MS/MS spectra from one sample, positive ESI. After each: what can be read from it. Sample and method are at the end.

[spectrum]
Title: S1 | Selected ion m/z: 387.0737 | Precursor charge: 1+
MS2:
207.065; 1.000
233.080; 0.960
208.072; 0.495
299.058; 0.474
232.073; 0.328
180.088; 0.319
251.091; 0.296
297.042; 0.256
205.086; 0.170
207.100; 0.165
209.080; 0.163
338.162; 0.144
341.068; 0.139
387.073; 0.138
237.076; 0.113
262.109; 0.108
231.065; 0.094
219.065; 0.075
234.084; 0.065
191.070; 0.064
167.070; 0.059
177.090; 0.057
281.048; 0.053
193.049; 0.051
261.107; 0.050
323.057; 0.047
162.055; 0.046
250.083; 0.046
Likely metal adduct ion. Confidence 0.61. RT 207 s.

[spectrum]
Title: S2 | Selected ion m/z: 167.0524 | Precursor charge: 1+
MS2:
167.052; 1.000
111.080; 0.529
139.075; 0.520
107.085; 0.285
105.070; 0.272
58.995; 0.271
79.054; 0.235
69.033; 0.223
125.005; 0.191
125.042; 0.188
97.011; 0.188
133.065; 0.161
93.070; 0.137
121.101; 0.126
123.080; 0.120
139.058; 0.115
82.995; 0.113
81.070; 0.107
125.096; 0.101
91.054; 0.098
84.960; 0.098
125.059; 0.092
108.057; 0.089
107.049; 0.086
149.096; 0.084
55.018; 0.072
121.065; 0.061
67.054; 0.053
Ion formula probably C9H11OS+. Confidence 0.63. RT 213 s.
Fragment ions: 55.018: C3H3O+; 58.995: C2H3S+; 67.054: C5H7+; 69.033: C4H5O+; 79.054: C6H7+; 81.070: C6H9+; 82.995: C4H3S+; 91.054: C7H7+; 93.070: C7H9+; 97.011: C5H5S+; 105.070: C8H9+; 107.049: C7H7O+; 107.085: C8H11+; 108.057: C7H8O+•; 121.065: C8H9O+; 123.080: C8H11O+; 125.005: C6H5OS+; 125.042: C7H9S+; 133.065: C9H9O+; 139.058: C8H11S+; 167.052: C9H11OS+ (precursor)

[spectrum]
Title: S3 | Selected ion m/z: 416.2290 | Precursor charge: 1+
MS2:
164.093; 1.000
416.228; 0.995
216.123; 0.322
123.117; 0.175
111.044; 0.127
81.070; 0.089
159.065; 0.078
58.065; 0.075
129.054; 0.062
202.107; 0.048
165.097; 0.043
Ion formula probably C21H30N5O4+. Confidence 0.57. RT 205 s.
Fragment ions: 58.065: C3H8N+; 81.070: C6H9+; 111.044: C6H7O2+; 123.117: C9H15+; 129.054: C6H9O3+; 159.065: C7H11O4+; 164.093: C7H10N5+; 202.107: C9H16NO4+; 216.123: C10H18NO4+; 416.228: C21H30N5O4+ (precursor)
Possible structures for C21H29N5O4 [M+H]+ (probability): C=C1C2COC(C)OC2CC1n1cnc2c(CC)nc(NC(=O)OC(C)(C)C)nc21, p=14%; other, p=86%

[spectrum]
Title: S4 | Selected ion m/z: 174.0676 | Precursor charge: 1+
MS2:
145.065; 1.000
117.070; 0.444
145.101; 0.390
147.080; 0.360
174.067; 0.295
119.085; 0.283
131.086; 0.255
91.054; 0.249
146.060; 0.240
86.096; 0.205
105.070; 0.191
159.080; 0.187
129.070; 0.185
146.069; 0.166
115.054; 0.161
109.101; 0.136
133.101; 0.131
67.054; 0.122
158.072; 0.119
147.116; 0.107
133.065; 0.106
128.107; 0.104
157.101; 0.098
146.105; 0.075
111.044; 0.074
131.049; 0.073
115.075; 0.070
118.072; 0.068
By mass alone: 129.070 C10H9+, 117.070 C9H9+, 115.054 C9H7+, 109.101 C8H13+, 105.070 C8H9+, 91.054 C7H7+, 86.096 C5H12N+, 67.054 C5H7+. Commonly read as 91.054 (benzyl or tropylium), 86.096 (leucine or isoleucine immonium), though other structures fit. RT 215 s.

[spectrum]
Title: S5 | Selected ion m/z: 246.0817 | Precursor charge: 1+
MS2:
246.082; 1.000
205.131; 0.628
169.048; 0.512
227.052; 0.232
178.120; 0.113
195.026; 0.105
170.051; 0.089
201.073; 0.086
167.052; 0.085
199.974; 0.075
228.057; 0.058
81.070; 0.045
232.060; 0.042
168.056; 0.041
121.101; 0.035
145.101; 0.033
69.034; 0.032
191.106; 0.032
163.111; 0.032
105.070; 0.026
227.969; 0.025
Unknown. RT 214 s.

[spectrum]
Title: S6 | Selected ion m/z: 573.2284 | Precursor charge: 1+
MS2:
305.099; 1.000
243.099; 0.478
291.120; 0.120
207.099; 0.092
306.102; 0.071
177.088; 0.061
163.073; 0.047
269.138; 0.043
Ion formula probably C28H38NaO11+. This ion alone may not settle the call. Confidence 0.66. RT 218 s.
Fragment ions: 163.073: C8H12NaO2+; 177.088: C9H14NaO2+; 207.099: C10H16NaO3+; 243.099: C13H16NaO3+; 269.138: C14H21O5+; 291.120: C14H20NaO5+; 305.099: C14H18NaO6+

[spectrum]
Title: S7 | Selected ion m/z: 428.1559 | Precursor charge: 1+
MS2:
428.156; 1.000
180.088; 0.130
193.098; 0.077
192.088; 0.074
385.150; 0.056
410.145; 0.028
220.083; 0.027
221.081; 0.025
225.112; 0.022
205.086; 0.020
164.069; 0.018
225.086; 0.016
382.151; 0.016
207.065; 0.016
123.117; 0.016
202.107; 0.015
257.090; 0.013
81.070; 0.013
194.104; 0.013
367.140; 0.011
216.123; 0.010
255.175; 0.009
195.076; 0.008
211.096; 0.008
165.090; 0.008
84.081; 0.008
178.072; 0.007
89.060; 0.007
Ion formula probably C20H22N5O6+. Confidence 0.51. RT 221 s.
Fragment ions: 81.070: C6H9+; 84.081: C5H10N+; 89.060: C4H9O2+; 123.117: C9H15+; 164.069: C7H8N4O+•; 165.090: C10H13O2+; 178.072: C7H8N5O+; 180.088: C7H10N5O+; 192.088: C8H10N5O+; 195.076: C9H11N2O3+; 202.107: C9H16NO4+; 205.086: C12H13O3+; 207.065: C11H11O4+; 211.096: C11H15O4+; 220.083: C9H10N5O2+; 221.081: C12H13O4+; 225.086: C8H11N5O3+•; 225.112: C12H17O4+; 367.140: C19H19N4O4+; 382.151: C19H20N5O4+; 385.150: C19H21N4O5+; 410.145: C20H20N5O5+; 428.156: C20H22N5O6+ (precursor)

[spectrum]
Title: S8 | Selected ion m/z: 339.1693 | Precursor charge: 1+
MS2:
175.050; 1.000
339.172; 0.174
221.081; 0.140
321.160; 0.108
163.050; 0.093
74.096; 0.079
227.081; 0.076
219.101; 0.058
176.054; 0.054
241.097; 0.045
Precursor loses H2O to 321.160. Tentative formulas, best first: C20H23N2O3+ (85% of fragment height); C12H27N4O5S+ (78% of fragment height). Top candidate: [M+H]+ of C20H22N2O3. If C20H23N2O3+: assigned ions: 321.160 C20H21N2O2+, 241.097 C14H13N2O2+, 227.081 C13H11N2O2+, 219.101 C13H15O3+, 175.050 C9H7N2O2+, 163.050 C8H7N2O2+, 74.096 C4H12N+. RT 209 s.

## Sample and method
Sample origin: Alternaria
Acquired on: Q Exactive
This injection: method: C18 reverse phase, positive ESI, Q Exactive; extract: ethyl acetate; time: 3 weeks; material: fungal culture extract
Study: Chemical and Genetic Fungal Diversity
